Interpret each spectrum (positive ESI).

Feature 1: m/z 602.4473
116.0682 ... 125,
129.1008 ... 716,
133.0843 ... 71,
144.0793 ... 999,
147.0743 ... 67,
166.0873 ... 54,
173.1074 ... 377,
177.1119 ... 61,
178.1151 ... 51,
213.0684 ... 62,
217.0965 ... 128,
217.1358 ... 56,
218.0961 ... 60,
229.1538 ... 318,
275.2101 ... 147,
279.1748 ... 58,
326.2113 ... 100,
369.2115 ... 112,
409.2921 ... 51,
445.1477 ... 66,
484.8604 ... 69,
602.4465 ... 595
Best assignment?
Small ions: 116.0682 C5H10NO2+. Formula: undetermined. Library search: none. RT = 7.5 min

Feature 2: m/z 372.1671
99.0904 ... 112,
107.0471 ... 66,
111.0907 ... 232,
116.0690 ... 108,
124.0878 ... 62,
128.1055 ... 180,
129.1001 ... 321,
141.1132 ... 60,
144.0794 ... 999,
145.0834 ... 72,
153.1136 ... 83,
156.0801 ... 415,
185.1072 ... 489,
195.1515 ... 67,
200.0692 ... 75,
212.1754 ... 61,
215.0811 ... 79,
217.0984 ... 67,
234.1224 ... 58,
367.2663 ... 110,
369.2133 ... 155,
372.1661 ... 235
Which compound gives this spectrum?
Small ions: 116.0690 C5H10NO2+, 99.0904 C5H11N2+. Formula: undetermined. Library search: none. RT = 6.9 min

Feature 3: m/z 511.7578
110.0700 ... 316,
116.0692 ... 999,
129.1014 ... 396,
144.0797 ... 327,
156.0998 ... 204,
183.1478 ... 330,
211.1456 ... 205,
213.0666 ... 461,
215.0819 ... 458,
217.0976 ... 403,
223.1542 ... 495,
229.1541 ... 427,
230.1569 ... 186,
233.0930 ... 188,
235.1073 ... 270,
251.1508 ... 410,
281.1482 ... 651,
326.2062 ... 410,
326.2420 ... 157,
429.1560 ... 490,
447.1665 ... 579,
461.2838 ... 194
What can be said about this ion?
Small ions: 116.0692 C5H10NO2+. Formula: undetermined. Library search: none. RT = 6.9 min

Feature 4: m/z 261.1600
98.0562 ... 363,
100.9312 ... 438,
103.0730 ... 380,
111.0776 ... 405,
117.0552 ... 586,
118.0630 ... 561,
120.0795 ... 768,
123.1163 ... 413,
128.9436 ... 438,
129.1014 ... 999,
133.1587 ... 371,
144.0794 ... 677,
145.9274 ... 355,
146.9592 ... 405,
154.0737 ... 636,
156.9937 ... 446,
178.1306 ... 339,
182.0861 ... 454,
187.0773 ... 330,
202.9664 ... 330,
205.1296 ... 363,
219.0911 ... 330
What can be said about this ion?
Small ions: 123.1163 C9H15+. Formula candidates: C15H21N2O2+ (score 0.21, explains 55%). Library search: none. RT = 6.9 min

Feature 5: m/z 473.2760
96.0796 ... 149 (C6H10N+),
99.0903 ... 196 (C5H11N2+),
102.0540 ... 167 (C4H8NO2+),
113.1059 ... 235 (C6H13N2+),
116.0693 ... 883 (C5H10NO2+),
120.0793 ... 500 (C8H10N+),
129.1008 ... 999 (C6H13N2O+),
130.0627 ... 228 (C9H8N+),
130.0841 ... 177 (C6H12NO2+),
144.0807 ... 993,
147.0765 ... 224 (C5H11N2O3+),
147.1112 ... 249 (C6H15N2O2+),
200.0721 ... 151,
215.0806 ... 390 (C12H11N2O2+),
215.1396 ... 271,
217.0981 ... 410 (C17H13+),
217.1323 ... 296 (C13H17N2O+),
229.1535 ... 550 (C11H21N2O3+),
383.1336 ... 165,
447.1683 ... 179,
455.2624 ... 202 (C25H35N4O4+ loss of H2O),
468.0049 ... 175
What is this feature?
Ion formula probably C25H37N4O5+. This scan alone may not settle the call. Estimated probability 0.68. RT = 6.8 min.
Structure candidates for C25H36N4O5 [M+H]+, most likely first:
0.12 CCC(C)C(NC(=O)C1CCCN1C(=O)C(Cc1ccccc1)NC(=O)C1CCCN1)C(=O)O (in silico)
0.88 none of these

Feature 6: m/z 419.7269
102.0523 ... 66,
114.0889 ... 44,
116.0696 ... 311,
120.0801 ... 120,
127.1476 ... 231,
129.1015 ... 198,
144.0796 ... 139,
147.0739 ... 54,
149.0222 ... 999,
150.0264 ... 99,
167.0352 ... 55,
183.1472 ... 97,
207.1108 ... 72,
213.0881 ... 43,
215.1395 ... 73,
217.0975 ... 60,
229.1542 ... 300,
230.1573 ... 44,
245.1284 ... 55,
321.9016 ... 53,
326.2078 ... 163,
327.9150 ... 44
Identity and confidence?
Small ions: 127.1476 C9H19+, 120.0801 C8H10N+, 116.0696 C5H10NO2+, 102.0523 C4H8NO2+. Formula: undetermined. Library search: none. RT = 6.1 min

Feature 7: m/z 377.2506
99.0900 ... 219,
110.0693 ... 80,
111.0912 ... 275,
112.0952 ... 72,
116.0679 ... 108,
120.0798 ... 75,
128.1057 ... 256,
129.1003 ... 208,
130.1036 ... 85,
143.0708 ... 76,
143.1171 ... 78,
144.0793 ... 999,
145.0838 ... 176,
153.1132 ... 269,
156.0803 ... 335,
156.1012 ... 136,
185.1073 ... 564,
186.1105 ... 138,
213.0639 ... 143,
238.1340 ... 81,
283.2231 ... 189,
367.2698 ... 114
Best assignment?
Small ions: 116.0679 C5H10NO2+, 111.0912 C6H11N2+, 99.0900 C5H11N2+. Formula: undetermined. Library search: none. RT = 7.0 min

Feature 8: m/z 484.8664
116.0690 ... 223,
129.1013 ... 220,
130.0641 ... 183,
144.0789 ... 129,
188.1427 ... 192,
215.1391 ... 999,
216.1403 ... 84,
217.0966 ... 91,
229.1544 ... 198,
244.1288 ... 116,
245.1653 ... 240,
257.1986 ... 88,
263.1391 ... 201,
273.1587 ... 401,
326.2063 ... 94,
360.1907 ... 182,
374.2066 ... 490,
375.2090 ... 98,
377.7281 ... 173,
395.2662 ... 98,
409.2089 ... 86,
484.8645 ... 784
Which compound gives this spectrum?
Small ions: 116.0690 C5H10NO2+. Formula: undetermined. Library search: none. RT = 6.2 min

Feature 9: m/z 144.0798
102.9511 ... 47,
104.0594 ... 86,
112.0843 ... 222,
115.0523 ... 999 (C9H7+ loss of CH3N),
115.1328 ... 44,
116.0593 ... 341,
116.9679 ... 95,
117.0555 ... 471,
117.0693 ... 282 (C9H9+ loss of HCN),
118.0606 ... 110,
118.9418 ... 86,
119.0849 ... 154,
119.9422 ... 92,
127.0173 ... 113,
127.0379 ... 98,
127.0530 ... 80 (C10H7+ loss of NH3),
127.9734 ... 59,
130.0436 ... 107,
130.8965 ... 98,
131.9571 ... 33,
142.0664 ... 246,
144.0788 ... 599
What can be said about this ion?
The ion is C10H10N+. This scan alone may not settle the call. Estimated probability 0.90. RT = 7.0 min

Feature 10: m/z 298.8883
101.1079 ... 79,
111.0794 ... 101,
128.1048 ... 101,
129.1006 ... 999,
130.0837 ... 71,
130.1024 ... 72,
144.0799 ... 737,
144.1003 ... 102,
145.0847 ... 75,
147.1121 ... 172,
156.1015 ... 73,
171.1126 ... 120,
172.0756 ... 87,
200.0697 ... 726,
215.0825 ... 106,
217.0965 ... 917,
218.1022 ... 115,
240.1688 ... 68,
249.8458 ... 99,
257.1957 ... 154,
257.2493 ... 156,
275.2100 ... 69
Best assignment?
Formula: undetermined. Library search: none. RT = 6.3 min

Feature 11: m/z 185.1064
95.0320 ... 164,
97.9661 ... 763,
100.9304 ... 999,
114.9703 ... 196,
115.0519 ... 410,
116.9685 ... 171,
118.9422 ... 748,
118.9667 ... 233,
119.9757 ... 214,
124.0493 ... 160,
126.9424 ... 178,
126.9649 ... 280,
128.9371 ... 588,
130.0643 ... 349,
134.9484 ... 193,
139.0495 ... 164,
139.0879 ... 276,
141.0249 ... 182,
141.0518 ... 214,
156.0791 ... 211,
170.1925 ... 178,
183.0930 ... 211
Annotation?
Ion formula probably C12H13N2+. This ion alone may not settle the call. Some main peaks are unassigned, so the spectrum may be mixed. RT = 7.0 min

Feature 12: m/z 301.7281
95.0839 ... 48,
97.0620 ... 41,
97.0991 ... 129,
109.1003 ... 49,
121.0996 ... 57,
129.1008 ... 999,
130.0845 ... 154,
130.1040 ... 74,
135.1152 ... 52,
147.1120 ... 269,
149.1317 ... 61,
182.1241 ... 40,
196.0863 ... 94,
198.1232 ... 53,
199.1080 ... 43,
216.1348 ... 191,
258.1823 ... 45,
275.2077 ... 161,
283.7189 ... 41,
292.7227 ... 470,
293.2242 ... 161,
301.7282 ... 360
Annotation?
Reads as inorganic or metal-containing ion. This scan alone may not settle the call. Estimated probability 0.72. RT = 7.5 min

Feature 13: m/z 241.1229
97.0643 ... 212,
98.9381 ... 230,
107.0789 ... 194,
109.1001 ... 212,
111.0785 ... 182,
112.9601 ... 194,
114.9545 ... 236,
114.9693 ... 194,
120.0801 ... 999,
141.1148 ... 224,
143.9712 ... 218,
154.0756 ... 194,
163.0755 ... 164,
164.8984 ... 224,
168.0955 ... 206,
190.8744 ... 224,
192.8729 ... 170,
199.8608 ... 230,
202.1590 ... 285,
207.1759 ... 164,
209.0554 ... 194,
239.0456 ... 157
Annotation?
Precursor loses C6H6 to 163.0755. Small ions: 120.0801 C8H10N+, 107.0789 C3H11N2O2+. Often a marker: 120.0801 (phenylalanine immonium); isomers are possible. Formula: undetermined. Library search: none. RT = 12.3 min

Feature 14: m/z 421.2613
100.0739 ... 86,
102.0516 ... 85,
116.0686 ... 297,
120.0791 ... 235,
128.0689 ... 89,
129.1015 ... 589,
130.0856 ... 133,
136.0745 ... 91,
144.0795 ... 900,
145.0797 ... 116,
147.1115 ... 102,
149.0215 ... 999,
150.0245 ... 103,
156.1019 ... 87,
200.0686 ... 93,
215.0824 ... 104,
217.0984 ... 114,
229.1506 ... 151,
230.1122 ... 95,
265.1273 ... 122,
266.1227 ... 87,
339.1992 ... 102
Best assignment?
Small ions: 156.1019 C8H14NO2+, 116.0686 C5H10NO2+. Formula: undetermined. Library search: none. RT = 6.7 min

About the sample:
Source: Xenorhabdus
Instrument: impact
Study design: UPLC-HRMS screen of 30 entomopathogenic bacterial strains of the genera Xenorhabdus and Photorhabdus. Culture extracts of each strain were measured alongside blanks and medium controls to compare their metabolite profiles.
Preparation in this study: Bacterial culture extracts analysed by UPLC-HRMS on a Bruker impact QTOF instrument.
Project: Xenorhabdus Photorhabdus GoetheUni
Tags: Xenorhabdus, Photorhabus
Repository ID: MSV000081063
